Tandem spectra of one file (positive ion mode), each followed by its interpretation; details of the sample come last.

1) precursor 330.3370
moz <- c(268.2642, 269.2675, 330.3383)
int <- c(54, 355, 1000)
The ion is C20H44NO2+. This scan alone may not settle the call. Retention 7.4 min.

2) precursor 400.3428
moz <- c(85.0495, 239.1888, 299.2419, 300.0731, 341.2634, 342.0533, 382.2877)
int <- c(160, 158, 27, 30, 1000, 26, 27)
The ion is C23H46NO4+. Some main peaks are unassigned, so the spectrum may be mixed. Retention 7.4 min.

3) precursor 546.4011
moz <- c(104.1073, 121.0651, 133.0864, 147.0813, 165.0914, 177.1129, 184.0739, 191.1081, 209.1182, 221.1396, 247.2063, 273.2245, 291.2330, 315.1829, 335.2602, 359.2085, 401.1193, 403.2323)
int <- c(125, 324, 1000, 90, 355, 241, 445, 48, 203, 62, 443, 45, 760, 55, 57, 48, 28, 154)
By mass alone: 165.0914 C10H13O2+, 133.0864 C6H13O3+, 121.0651 C8H9O+, 104.1073 C5H14NO+. No formula scored well. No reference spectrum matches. Retention 7.5 min.

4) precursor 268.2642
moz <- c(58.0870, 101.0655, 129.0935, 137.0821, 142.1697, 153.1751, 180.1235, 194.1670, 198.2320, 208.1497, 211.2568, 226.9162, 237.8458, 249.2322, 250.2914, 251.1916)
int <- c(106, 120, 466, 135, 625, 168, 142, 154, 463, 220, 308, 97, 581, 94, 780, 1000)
Tentative composition C17H34NO+. This scan alone may not settle the call. Some main peaks are unassigned, so the spectrum may be mixed. Retention 7.5 min.

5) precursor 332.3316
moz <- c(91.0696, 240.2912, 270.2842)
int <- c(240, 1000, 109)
Tentative composition C23H42N+. Some main peaks are unassigned, so the spectrum may be mixed. Retention 7.6 min.

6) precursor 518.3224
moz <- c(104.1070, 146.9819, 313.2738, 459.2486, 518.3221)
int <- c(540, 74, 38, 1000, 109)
assignment <- c("C5H14NO+", "C2H5NaO4P+", NA, "C21H41NaO7P+ (C3H9N lost)", "C24H50NNaO7P+ (precursor)")
Likely the lipid LPC 16:0 (C24H50NO7P, [M+Na]+). Confidence 0.73. Retention 7.7 min.

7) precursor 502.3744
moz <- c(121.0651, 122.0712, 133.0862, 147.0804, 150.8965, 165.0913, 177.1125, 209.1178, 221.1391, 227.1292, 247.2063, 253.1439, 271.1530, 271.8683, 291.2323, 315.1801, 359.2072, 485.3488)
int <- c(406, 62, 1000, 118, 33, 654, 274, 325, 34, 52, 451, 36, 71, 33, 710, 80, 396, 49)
assignment <- c("C8H9O+", NA, NA, "C10H11O+", NA, "C10H13O2+", NA, "C12H17O3+", NA, NA, "C17H27O+", NA, NA, NA, NA, "C16H27O6+", "C18H31O7+", "C27H49O7+ (NH3 lost)")
[M+NH4]+ of C27H48O7; a weak lead is CCCCCCCCCc1ccc(OCCOCCOCCOCCOCCOCCO)cc1 or something close to it. Likely class: Benzene and substituted derivatives. Confidence 0.51. Retention 7.7 min.
Chance of each structure for C27H48O7 [M+NH4]+: CCCCCCCCCc1ccc(OCCOCCOCCOCCOCCOCCO)cc1 37%; CCCCCCC(C)(C)c1ccc(OCCOCCOCCOCCOCCOCCO)cc1 29%; CCC(C)CCC(CC)c1ccc(OCCOCCOCCOCCOCCOCCO)cc1 4%; other 30%

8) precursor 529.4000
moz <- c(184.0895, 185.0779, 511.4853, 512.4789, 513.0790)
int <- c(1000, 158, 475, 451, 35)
Tentative composition C32H53N2O4+. This scan alone may not settle the call. Some main peaks are unassigned, so the spectrum may be mixed. Retention 7.7 min.

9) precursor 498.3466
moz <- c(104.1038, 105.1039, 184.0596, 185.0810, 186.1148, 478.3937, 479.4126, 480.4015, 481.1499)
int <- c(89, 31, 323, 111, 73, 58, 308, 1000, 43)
Tentative composition C24H51NO7P+. What was isolated is the M+2 isotope of that ion. Retention 7.7 min.

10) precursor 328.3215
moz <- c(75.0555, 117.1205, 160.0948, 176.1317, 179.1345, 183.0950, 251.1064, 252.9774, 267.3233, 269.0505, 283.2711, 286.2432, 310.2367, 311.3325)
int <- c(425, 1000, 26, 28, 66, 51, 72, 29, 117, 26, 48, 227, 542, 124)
The ion is C20H42NO2+. Some main peaks are unassigned, so the spectrum may be mixed. Retention 7.7 min.

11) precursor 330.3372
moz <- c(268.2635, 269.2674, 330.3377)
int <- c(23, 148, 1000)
The ion is C20H44NO2+. This scan alone may not settle the call. Retention 7.7 min.

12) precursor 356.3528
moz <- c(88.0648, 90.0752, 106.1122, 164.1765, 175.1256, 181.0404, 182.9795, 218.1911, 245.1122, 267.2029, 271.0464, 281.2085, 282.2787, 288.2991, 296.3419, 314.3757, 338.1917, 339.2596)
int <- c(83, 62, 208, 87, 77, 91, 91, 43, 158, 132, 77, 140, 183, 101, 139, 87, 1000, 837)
Tentative composition C22H46NO2+. Some main peaks are unassigned, so the spectrum may be mixed. Retention 7.8 min.

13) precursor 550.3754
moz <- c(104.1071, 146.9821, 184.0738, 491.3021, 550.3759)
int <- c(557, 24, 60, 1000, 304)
Neutral losses: C3H9N to 491.3021. By mass alone: 104.1071 C5H14NO+. Candidate ion formulas, none certain: C31H52NO7+ 0.33. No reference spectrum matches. Retention 8.0 min.

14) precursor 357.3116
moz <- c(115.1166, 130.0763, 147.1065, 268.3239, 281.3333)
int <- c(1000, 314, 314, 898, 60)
The ion is C20H41N2O3+. This scan alone may not settle the call. Some main peaks are unassigned, so the spectrum may be mixed. Retention 8.0 min.

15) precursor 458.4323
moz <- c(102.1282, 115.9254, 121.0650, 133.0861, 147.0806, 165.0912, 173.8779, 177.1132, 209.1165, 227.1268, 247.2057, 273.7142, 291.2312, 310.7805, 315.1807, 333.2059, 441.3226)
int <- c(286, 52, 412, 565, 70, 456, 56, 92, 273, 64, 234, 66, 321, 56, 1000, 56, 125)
By mass alone: 133.0861 C6H13O3+, 121.0650 C8H9O+, 102.1282 C6H16N+. No formula scored well. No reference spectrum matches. Retention 8.1 min.

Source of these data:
Species: Homo sapiens
Mass spectrometer: LTQ Orbitrap Velos
Preparation in this study: Bligh-Dyer chloroform/methanol/water extraction with internal standards; reverse-phase CSH C18 LC-MS/MS on Velos Orbitrap, positive mode, 34 min gradient.
Sample metadata: time: 48 h; material: cells; strain: HEK293T; treatment: viral protein NSP2 plasmid
Title: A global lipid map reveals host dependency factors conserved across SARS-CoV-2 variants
